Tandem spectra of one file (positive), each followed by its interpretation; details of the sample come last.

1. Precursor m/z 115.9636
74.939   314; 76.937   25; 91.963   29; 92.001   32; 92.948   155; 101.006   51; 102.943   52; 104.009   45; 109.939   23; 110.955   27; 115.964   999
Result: Likely inorganic or metal-containing ion. A better scan would help confirm this. It comes off at 881 s.

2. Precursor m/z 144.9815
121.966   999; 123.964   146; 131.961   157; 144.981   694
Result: Likely inorganic or metal-containing ion. It comes off at 877 s.

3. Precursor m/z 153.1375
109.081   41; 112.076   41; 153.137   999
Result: Tentative composition C9H17N2+. It comes off at 876 s.

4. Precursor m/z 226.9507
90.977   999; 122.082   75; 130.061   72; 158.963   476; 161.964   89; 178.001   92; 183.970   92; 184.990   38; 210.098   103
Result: Probably not a sample metabolite as such: salt cluster ion, C3HO4F3Na3+. A better scan would help confirm this. It comes off at 873 s.

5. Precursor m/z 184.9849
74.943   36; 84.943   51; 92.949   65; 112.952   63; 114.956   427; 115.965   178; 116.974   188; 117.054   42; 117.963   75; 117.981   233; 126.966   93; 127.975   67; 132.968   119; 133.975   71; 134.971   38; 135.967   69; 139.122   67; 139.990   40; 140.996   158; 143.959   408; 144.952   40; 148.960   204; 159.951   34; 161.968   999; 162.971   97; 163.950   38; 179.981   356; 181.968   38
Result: Likely inorganic or metal-containing ion. A better scan would help confirm this. It comes off at 879 s.

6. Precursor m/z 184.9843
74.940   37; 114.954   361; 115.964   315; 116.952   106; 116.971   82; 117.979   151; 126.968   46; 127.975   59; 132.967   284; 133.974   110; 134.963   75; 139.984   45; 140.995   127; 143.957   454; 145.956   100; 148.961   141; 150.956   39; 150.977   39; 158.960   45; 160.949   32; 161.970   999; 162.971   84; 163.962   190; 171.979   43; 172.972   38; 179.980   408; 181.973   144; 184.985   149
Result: Likely inorganic or metal-containing ion. It comes off at 880 s.

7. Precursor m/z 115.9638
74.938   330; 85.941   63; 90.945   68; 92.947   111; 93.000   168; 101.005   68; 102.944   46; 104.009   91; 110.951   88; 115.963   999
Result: Likely inorganic or metal-containing ion. It comes off at 882 s.

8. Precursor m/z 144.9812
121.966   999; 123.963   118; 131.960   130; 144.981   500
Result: Likely inorganic or metal-containing ion. It comes off at 868 s.

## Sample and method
Source: Citrus sinensis
Instrument: maXis 4G
Extract: ethanol (100%)
Material: leaf
Data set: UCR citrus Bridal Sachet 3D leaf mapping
